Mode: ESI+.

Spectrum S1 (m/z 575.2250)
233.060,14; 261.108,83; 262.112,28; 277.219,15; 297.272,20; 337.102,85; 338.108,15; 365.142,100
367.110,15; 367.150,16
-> C31H36NaO9+; most likely C31H36O9 as [M+Na]+. No structure assigned. A better scan would help confirm this. Observed at 594 s.
Fragment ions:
233.060 C16H9O2+
261.108 C13H18NaO4+
277.219 C18H29O2+
337.102 C18H18NaO5+
365.142 C22H21O5+

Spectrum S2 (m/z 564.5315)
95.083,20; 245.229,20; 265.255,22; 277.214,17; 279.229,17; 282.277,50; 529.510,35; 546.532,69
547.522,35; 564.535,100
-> The ion is C36H70NO3+. A better scan would help confirm this. Much of the strong signal is not assigned to this ion. Observed at 558 s.

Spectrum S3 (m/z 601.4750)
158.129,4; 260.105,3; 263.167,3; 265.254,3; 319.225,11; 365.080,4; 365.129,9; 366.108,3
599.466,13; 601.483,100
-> Best ion formula, uncertain: C36H66NaO5+. Another ion of the same compound would help confirm this. Observed at 573 s.

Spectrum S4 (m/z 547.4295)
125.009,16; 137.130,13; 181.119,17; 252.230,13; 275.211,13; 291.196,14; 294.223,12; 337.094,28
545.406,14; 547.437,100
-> Best ion formula, uncertain: C32H60NaO5+. Another ion of the same compound would help confirm this. Observed at 546 s.

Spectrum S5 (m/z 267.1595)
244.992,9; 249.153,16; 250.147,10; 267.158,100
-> The ion is C15H23O4+. A better scan would help confirm this. Observed at 591 s.

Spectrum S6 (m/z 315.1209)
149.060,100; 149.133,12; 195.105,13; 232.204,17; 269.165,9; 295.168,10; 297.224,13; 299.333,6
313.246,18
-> Tentatively Diethylene glycol dibenzoate, O=C(OCCOCCOC(=O)c1ccccc1)c1ccccc1 (C18H18O5, [M+H]+). A better scan would help confirm this. Observed at 546 s.
Structure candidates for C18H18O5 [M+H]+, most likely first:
Diethylene glycol dibenzoate, O=C(OCCOCCOC(=O)c1ccccc1)c1ccccc1, p=65%
none of these, p=35%
Fragment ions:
149.060 C9H9O2+

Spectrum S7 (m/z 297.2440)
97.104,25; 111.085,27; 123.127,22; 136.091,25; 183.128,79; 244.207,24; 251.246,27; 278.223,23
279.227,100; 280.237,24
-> The ion is C18H33O3+. A better scan would help confirm this. Much of the strong signal is not assigned to this ion. Observed at 571 s.

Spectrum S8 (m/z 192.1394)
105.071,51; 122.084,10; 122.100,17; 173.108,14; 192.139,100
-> Best ion formula, uncertain: C12H18NO+. Observed at 559 s.
Fragment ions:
105.071 C8H9+ (loss of C4H9NO)
192.139 C12H18NO+ precursor

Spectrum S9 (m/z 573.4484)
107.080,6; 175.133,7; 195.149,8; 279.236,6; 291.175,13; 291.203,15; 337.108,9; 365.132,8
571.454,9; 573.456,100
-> Best ion formula, uncertain: C34H62NaO5+. Another ion of the same compound would help confirm this. Observed at 548 s.

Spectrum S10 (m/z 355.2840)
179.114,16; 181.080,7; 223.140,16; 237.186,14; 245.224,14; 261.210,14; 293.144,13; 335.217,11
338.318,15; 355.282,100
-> Best ion formula, uncertain: C21H39O4+. A better scan would help confirm this. Observed at 547 s.

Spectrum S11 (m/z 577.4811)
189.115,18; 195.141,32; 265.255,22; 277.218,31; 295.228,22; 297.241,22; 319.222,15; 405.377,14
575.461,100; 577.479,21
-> Best ion formula, uncertain: C36H65O5+. Observed at 568 s.

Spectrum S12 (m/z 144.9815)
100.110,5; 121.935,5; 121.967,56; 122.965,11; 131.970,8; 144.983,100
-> Best ion formula, uncertain: C5H2N2NaS+. A better scan would help confirm this. Observed at 593 s.

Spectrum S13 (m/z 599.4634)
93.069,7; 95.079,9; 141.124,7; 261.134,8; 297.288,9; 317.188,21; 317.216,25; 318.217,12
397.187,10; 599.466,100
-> Best ion formula, uncertain: C38H63O5+. A better scan would help confirm this. Observed at 560 s.

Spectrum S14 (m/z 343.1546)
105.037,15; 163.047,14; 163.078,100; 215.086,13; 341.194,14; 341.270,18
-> The ion is C20H23O5+. A better scan would help confirm this. Much of the strong signal is not assigned to this ion. Observed at 571 s.

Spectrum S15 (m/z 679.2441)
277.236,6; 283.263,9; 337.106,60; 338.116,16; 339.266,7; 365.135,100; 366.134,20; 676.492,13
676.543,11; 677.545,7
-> Best ion formula, uncertain: C35H35N8O5S+. Observed at 552 s.
Structure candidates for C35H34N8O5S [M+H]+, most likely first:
[C-]#[N+]C(=Cc1cc2c(s1)-c1ccc(N(C)CCOC(=O)NCc3ccc(COc4nc(N)nc5nc[nH]c45)cc3)cc1C2(C)C)C(=O)OC, p=29%
COC(=O)C(C#N)=Cc1cc2c(s1)-c1ccc(N(C)CCOC(=O)NCc3ccc(COc4nc(N)nc5nc[nH]c45)cc3)cc1C2(C)C, p=8%
none of these, p=63%

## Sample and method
Species: Homo sapiens
Acquired on: maXis
Study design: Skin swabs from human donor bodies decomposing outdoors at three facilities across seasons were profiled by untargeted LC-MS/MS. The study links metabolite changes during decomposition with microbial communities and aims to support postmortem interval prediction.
Clinical group: deceased
Treatment: decomposition of donor body outdoors
Material: skin swab
Method: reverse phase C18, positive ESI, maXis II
Extract: 80% methanol
Title: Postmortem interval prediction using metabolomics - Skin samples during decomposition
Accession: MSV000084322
